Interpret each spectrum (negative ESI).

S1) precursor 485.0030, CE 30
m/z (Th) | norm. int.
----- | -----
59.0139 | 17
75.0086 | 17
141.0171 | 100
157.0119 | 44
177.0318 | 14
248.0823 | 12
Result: Probably not a sample metabolite as such: salt cluster ion, C10H18O14PNa4-. The spectrum may be mixed. Elutes at 26.4 min.

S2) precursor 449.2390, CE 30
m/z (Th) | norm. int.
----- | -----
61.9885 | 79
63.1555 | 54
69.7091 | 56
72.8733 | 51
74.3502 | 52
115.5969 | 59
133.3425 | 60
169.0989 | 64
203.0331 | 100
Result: Ion formula probably C21H37O10-. This ion alone may not settle the call. Much of the strong signal is not assigned to this ion. The spectrum may be mixed. Elutes at 26.4 min.

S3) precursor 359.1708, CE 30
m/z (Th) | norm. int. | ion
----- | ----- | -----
59.0138 | 100 | C2H3O2-
81.7049 | 18 | 
114.3024 | 18 | 
123.0620 | 20 | 
Result: Ion formula probably C17H27O8-. A better scan would help confirm this. The spectrum may be mixed. Elutes at 26.4 min.

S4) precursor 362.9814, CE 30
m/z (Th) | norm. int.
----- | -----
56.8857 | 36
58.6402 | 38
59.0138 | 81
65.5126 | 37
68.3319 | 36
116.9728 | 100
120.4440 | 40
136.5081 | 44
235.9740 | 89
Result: Likely inorganic or metal-containing ion. The spectrum may be mixed. Elutes at 26.4 min.

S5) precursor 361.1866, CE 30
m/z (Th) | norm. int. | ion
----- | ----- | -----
59.0138 | 100 | C2H3O2-
96.0526 | 26 | 
175.8955 | 25 | 
184.8739 | 30 | 
Result: Ion formula probably C17H29O8-. The spectrum may be mixed. Elutes at 26.4 min.

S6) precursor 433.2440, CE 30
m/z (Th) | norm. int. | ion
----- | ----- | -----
57.0346 | 42 | C3H5O-
59.0139 | 100 | C2H3O2-
76.0895 | 44 | 
82.8813 | 44 | 
Result: Ion formula probably C21H37O9-. The spectrum may be mixed. Elutes at 26.4 min.

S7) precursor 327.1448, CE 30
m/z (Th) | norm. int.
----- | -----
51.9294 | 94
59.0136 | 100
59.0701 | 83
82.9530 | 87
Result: Ion formula probably C16H23O7-. A better scan would help confirm this. Much of the strong signal is not assigned to this ion. The spectrum may be mixed. Elutes at 26.4 min.

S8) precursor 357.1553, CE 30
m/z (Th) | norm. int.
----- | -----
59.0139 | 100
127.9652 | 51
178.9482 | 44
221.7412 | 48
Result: Ion formula C17H25O8-; adduct and structure open. A better scan would help confirm this. Much of the strong signal is not assigned to this ion. The spectrum may be mixed. Elutes at 26.4 min.

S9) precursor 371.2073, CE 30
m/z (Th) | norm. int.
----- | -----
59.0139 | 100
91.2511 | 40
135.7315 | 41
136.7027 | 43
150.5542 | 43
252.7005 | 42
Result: Ion formula probably C19H31O7-. A better scan would help confirm this. Much of the strong signal is not assigned to this ion. The spectrum may be mixed. Elutes at 26.4 min.

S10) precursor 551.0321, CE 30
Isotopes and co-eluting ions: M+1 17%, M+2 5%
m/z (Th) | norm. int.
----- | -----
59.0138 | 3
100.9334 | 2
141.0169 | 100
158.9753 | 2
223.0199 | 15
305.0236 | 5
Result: Probably not a sample metabolite as such: salt cluster ion, C14H21O14Na6-. Elutes at 26.4 min.

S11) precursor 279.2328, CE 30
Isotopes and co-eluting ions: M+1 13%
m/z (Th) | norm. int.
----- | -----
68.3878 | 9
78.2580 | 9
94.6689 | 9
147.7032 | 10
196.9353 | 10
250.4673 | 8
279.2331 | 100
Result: Ion formula C18H31O2-; adduct and structure open. A better scan would help confirm this. Elutes at 26.4 min.

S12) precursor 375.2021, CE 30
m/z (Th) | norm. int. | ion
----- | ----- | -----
57.8909 | 23 | 
59.0139 | 100 | C2H3O2-
124.9311 | 19 | 
237.1380 | 21 | 
Result: Ion formula probably C18H31O8-. The spectrum may be mixed. Elutes at 26.4 min.

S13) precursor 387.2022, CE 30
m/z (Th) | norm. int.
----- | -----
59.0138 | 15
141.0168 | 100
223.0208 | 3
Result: Ion formula probably C19H31O8-. A better scan would help confirm this. Much of the strong signal is not assigned to this ion. The spectrum may be mixed. Elutes at 26.4 min.

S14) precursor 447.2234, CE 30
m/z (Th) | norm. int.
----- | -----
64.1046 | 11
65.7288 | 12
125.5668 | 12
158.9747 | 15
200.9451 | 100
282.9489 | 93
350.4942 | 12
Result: Ion formula probably C21H35O10-. A better scan would help confirm this. Much of the strong signal is not assigned to this ion. The spectrum may be mixed. Elutes at 26.4 min.

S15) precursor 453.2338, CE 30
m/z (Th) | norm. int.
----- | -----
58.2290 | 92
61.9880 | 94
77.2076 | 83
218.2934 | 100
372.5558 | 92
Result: Ion formula probably C20H37O11-. This ion alone may not settle the call. Much of the strong signal is not assigned to this ion. The spectrum may be mixed. Elutes at 26.4 min.

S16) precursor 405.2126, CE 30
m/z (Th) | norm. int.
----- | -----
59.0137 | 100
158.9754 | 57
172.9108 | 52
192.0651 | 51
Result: Ion formula probably C19H33O9-. This ion alone may not settle the call. The spectrum may be mixed. Elutes at 26.4 min.

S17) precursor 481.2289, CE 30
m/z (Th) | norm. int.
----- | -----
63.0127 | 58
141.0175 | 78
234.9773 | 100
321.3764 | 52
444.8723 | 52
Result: Ion formula probably C21H37O12-. This ion alone may not settle the call. Much of the strong signal is not assigned to this ion. The spectrum may be mixed. Elutes at 26.4 min.

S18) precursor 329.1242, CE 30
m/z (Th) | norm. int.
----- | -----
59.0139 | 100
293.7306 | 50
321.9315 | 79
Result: Ion formula probably C15H21O8-. A better scan would help confirm this. The spectrum may be mixed. Elutes at 26.4 min.

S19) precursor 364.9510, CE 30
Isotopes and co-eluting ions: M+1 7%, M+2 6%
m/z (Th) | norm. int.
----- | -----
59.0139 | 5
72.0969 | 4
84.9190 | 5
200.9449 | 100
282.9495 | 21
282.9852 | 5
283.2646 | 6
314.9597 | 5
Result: Formula candidates: C12H4ClF2O9- 0.86. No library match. Elutes at 26.4 min.

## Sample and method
Source: Caenorhabditis elegans
Mass spectrometer: Thermo Orbitrap ID-X Tribrid
Study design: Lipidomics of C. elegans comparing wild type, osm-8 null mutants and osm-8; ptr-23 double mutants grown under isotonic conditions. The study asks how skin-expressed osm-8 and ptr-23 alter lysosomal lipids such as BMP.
Medium: NGM plates with OP50, 51 mM NaCl
Method: negative mode lipidomics, C18
Time: day 1 adult
Material: whole worms (day 1 adults)
Genotype: osm-8(dr170) ptr-23(dr180) double mutant
Title: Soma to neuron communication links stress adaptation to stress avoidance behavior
